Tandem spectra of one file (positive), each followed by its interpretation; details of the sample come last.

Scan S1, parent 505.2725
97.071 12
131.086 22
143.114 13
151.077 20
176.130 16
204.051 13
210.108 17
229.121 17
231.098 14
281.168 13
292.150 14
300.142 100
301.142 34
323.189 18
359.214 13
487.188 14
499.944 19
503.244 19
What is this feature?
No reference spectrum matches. No formula scored well. Precursor loses C6H10O4 to 359.214. Eluted at 135 s.

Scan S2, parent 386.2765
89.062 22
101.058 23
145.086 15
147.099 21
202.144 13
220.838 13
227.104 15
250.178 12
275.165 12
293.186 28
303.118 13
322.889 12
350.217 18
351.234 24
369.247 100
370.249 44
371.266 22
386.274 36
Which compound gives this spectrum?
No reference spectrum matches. Tentative formulas, best first: C21H37N3NaO2+, score 0.21. Precursor loses NH3 to 369.247. Eluted at 180 s.

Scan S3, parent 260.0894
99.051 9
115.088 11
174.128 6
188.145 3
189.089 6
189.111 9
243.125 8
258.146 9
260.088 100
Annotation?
Ion formula C12H15NNaO4+; adduct and structure open. Another ion of the same compound would help confirm this. Eluted at 171 s.

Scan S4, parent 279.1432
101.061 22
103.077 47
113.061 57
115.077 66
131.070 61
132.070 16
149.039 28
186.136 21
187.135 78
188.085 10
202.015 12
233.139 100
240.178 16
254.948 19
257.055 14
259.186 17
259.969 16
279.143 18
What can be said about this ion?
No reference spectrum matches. No formula scored well. Precursor loses CH2O2 to 233.139. Small ions: 113.061 C6H9O2+, 103.077 C5H11O2+, 101.061 C5H9O2+. Eluted at 185 s.

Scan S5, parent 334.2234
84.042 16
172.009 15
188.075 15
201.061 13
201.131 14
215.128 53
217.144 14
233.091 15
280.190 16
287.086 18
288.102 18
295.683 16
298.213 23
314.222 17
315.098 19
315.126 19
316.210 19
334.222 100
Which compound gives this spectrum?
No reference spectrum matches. No formula scored well. Precursor loses H2O to 316.210, 3 H2O to 280.190. Eluted at 159 s.

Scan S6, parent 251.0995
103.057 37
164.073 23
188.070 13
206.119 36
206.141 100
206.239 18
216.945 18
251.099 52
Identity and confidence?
Ion formula C10H16N2NaO4+; adduct and structure open. Another ion of the same compound would help confirm this. Some main peaks are unassigned, so the spectrum may be mixed. Eluted at 91 s.

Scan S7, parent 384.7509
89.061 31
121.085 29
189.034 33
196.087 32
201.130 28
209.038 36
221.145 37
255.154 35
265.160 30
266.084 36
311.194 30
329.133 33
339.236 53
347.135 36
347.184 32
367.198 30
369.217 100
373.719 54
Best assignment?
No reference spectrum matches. No formula scored well. Small ions: 121.085 C5H13O3+, 89.061 C4H9O2+. Eluted at 190 s.

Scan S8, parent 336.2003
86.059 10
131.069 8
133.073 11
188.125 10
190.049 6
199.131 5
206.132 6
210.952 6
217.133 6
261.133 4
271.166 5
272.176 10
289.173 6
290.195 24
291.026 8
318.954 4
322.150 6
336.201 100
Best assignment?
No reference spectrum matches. No formula scored well. Precursor loses CH2O2 to 290.195. Small ions: 86.059 C4H8NO+. Eluted at 155 s.

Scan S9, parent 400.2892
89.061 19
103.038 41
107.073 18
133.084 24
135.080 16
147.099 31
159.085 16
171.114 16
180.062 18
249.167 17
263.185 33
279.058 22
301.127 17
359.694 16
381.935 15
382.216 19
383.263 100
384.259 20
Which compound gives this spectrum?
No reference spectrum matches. No formula scored well. Precursor loses NH3 to 383.263. Small ions: 103.038 C4H7O3+, 89.061 C4H9O2+. Eluted at 195 s.

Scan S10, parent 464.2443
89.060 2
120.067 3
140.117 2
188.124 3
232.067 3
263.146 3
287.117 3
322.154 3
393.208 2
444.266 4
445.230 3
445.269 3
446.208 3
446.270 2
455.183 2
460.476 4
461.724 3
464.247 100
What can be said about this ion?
Best ion formula, uncertain: C19H39NNaO10+. Another ion of the same compound would help confirm this. Eluted at 149 s.

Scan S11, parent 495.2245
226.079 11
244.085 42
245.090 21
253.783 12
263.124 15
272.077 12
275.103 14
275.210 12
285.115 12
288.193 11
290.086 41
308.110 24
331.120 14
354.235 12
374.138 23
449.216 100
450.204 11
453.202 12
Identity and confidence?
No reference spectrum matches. No formula scored well. Precursor loses CH3NO to 450.204, CH2O2 to 449.216. Eluted at 62 s.

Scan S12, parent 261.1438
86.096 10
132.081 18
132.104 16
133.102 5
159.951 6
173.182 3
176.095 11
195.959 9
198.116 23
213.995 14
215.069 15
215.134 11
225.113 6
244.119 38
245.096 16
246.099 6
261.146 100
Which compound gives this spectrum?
Ion C11H21N2O5+, likely [M+H]+ of C11H20N2O5; structure open. Eluted at 95 s.

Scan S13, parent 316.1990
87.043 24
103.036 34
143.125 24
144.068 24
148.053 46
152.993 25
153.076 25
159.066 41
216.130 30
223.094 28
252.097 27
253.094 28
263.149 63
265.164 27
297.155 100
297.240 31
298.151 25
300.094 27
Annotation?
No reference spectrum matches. No formula scored well. Small ions: 87.043 C4H7O2+. Eluted at 122 s.

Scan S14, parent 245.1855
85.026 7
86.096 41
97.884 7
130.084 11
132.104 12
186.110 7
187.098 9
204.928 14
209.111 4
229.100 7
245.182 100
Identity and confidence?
Ion formula C12H25N2O3+; adduct and structure open. This scan alone may not settle the call. Eluted at 125 s.

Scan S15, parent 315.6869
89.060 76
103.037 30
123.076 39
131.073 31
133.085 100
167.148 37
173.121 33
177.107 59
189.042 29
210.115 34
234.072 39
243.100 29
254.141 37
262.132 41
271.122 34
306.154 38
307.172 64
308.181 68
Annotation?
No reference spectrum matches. No formula scored well. Small ions: 103.037 C4H7O3+, 89.060 C4H9O2+. Eluted at 178 s.

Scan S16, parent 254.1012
101.061 17 C5H9O2+
136.075 23 C8H10NO+
164.931 17
166.997 16
171.100 17 C9H15O3+ (C3HNO2 lost)
172.038 19 C10H6NO2+ (C2H10O3 lost)
177.062 29
191.113 24
191.181 19
197.100 17
199.189 13
208.061 22 C10H10NO4+ (C2H6O lost)
208.097 100 C11H14NO3+ (CH2O2 lost)
209.094 14
212.093 12 C10H14NO4+ (C2H2O lost)
235.181 34
237.154 11
254.101 52 C12H16NO5+ precursor
Best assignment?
Tentatively N-Lactoyl-tyrosine (N-Lac-Tyr), CC(O)C(=O)NC(Cc1ccc(O)cc1)C(=O)O or a related isomer (C12H15NO5, [M+H]+). Class: Carboxylic acids and derivatives. This scan alone may not settle the call. (p = 0.58). Eluted at 125 s.
Structure candidates for C12H15NO5 [M+H]+, most likely first: N-Lactoyl-tyrosine (N-Lac-Tyr), CC(O)C(=O)NC(Cc1ccc(O)cc1)C(=O)O, p=0.17 | COCC(=O)NC(Cc1ccc(O)cc1)C(=O)O, p=0.06 | 3-hydroxypropionyl tyrosine, O=C(CCO)NC(Cc1ccc(O)cc1)C(=O)O, p=0.04 | CC(O)C(=O)NC(Cc1cccc(O)c1)C(=O)O (in silico), p=0.03 | none of these, p=0.70

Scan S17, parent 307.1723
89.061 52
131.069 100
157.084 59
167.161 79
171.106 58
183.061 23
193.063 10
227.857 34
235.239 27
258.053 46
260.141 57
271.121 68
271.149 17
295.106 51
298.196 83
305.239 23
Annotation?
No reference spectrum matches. No formula scored well. Precursor loses 2 H2O to 271.149. Small ions: 89.061 C4H9O2+. Eluted at 178 s.

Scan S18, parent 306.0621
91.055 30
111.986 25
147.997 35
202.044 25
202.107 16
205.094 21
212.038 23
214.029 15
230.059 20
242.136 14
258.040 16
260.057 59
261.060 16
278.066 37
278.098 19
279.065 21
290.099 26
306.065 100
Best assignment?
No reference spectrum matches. Tentative formulas, best first: C11H16NO7S+, score 0.12. Precursor loses CO to 278.066, CH2O2 to 260.057. Eluted at 64 s.

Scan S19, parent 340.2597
89.068 5
101.070 5 C4H9N2O+
114.092 4 C6H12NO+
115.075 5 C6H11O2+
138.062 4
209.165 20 C12H21N2O+
210.170 8
227.181 5 C17H23+
228.151 4
235.992 4
261.068 4
322.247 31 C18H32N3O2+ (H2O lost)
322.281 7
323.246 10
324.207 4
325.158 4
331.675 5
340.260 100 C18H34N3O3+ precursor
Identity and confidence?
Ion C18H34N3O3+, likely [M+H]+ of C18H33N3O3; structure open. This scan alone may not settle the call. (p = 0.77). Eluted at 148 s.
Structure candidates for C18H33N3O3 [M+H]+, most likely first: O=C1CCCCCNC(=O)CCCCCNC(=O)CCCCCN1, p=0.35 | 1-[4,6-bis(1-hydroxypentyl)-1,3,5-triazin-2-yl]pentan-1-ol, CCCCC(O)c1nc(C(O)CCCC)nc(C(O)CCCC)n1, p=0.03 | none of these, p=0.62

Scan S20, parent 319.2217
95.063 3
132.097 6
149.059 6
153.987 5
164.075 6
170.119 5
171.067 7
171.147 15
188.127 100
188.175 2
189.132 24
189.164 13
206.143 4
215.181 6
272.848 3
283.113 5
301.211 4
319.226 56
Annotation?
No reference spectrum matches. Tentative formulas, best first: C15H31N2O5+, score 0.42. Eluted at 148 s.

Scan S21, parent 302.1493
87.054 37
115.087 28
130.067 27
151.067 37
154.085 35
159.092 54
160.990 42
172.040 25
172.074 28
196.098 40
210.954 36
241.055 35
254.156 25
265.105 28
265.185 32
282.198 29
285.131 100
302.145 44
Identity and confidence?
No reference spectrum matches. No formula scored well. Small ions: 115.087 C5H11N2O+, 87.054 C3H7N2O+. Eluted at 152 s.

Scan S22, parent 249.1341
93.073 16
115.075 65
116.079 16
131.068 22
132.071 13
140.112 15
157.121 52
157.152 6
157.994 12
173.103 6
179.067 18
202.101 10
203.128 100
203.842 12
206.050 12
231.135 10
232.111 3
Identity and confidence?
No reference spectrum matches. Tentative formulas, best first: C12H17N4O2+, score 0.58; C11H21O6+, score 0.38. Top candidate: [M+H]+ of C12H16N4O2. If C12H17N4O2+: main product ions: 203.128 C11H15N4+, 173.103 C6H13N4O2+, 115.075 C6H11O2+. Precursor loses CH2O2 to 203.128. Eluted at 198 s.

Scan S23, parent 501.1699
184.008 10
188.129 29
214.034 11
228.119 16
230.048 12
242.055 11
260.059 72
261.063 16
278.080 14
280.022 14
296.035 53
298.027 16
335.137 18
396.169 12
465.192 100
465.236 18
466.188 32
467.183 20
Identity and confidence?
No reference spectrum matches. No formula scored well. Precursor loses H2S to 467.183, HCl to 465.192. Eluted at 62 s.

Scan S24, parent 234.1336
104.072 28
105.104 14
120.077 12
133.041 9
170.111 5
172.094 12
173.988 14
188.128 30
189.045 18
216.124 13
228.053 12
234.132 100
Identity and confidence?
Ion C10H20NO5+, likely [M+H]+ of C10H19NO5; structure open. Eluted at 125 s.

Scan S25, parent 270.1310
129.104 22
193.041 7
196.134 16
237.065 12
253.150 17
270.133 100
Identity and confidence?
Ion formula C11H21NNaO5+; adduct and structure open. Another ion of the same compound would help confirm this. Eluted at 148 s.

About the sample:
Species: Homo sapiens
Mass spectrometer: maXis
Preparation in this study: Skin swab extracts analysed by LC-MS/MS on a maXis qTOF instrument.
Material: skin swab extract
Project: skin swabs
